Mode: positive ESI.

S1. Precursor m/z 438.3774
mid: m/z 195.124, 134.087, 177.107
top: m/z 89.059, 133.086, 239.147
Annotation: C23H52NO6+; most likely C23H48O6 as [M+NH4]+. No structure assigned. Class: Organooxygen compounds. Estimated probability 0.90. Retention 7.7 min.
Possible structures for C23H48O6 [M+NH4]+ (probability): 2-[2-[2-[2-(2-tridecoxyethoxy)ethoxy]ethoxy]ethoxy]ethanol, CCCCCCCCCCCCCOCCOCCOCCOCCOCCO 13%; CCCCCCCCCCCC(C)OCCOCCOCCOCCOCCO (in silico) 8%; CCCCCCCC(CCCCC)OCCOCCOCCOCCOCCO 3%; something else 76%
Fragment ions: 239.147: C10H23O6+

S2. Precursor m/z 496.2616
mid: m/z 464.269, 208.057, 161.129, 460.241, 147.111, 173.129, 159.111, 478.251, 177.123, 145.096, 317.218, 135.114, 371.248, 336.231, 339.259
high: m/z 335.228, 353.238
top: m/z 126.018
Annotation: Mass differences fit H2O to 478.251, 2 H2O to 460.241. Candidate ion formulas, none certain: C24H38N3O8+ (96% of fragment height). Retention 4.2 min.

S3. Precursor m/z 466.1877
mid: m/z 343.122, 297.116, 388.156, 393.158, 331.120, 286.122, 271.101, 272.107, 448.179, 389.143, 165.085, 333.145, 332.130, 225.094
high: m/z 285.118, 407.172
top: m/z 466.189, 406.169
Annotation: Mass differences fit C2H4O2 to 406.169. Retention 4.7 min.

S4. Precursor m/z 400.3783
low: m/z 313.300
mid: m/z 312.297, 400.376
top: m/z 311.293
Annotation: Tentatively 2-hydroxyethyl-dimethyl-(2-octadecanoyloxyethyl)azanium, CCCCCCCCCCCCCCCCCC(=O)OCC[N+](C)(C)CCO or a related isomer (C24H50NO3, [M]+). Estimated probability 0.59. Retention 7.8 min.
Possible structures for C24H50NO3 [M]+ (probability): 2-hydroxyethyl-dimethyl-(2-octadecanoyloxyethyl)azanium, CCCCCCCCCCCCCCCCCC(=O)OCC[N+](C)(C)CCO 59%; something else 41%
Fragment ions: 311.293: C20H39O2+; 400.376: C24H50NO3+ (precursor)

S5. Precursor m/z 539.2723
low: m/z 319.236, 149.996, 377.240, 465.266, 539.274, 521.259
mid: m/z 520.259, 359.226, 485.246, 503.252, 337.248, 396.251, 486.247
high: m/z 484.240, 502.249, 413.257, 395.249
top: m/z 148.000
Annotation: Candidate ion formulas, none certain: C27H43N2O7S+ (100% of fragment height). Retention 4.4 min.

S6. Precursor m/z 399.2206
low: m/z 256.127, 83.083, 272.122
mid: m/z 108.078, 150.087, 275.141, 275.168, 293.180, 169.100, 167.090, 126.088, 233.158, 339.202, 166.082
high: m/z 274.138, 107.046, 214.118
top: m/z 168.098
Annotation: Tentative composition C23H31N2O4+. A better scan would help confirm this. Retention 4.8 min.

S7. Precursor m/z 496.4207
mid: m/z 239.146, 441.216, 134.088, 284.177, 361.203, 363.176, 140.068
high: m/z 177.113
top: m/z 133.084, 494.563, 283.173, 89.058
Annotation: Tentative composition C26H58NO7+. A better scan would help confirm this. Estimated probability 0.90. Retention 8.0 min.
Fragment ions: 239.146: C10H23O6+; 283.173: C12H27O7+

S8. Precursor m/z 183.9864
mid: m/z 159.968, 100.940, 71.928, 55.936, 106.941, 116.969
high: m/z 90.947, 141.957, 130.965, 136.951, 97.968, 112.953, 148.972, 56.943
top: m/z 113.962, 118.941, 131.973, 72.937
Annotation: Reads as inorganic or metal-containing ion. Estimated probability 0.80. Retention 12.4 min.

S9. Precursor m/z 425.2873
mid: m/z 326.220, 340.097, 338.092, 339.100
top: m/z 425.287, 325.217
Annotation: Tentative composition C22H42NaO6+. This ion alone may not settle the call. Retention 8.2 min.

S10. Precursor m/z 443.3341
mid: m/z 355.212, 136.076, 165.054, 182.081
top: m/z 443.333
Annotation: Composition C23H48NaO6+; not identified further. This ion alone may not settle the call. Retention 7.7 min.

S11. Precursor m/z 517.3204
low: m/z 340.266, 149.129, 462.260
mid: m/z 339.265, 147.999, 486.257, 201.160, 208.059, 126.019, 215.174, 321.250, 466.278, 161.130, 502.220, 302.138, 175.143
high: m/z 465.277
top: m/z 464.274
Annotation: Tentative composition C27H49O7S+. This spectrum alone may not be enough to confirm it. Estimated probability 0.61. Retention 4.8 min.
Fragment ions: 161.130: C12H17+; 339.265: C24H35O+

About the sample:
Organism or sample type: Mus musculus
MS platform: impact
Method: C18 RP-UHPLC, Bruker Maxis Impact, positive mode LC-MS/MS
Keywords: GNPS, Metabolomics, mus musculus
Repository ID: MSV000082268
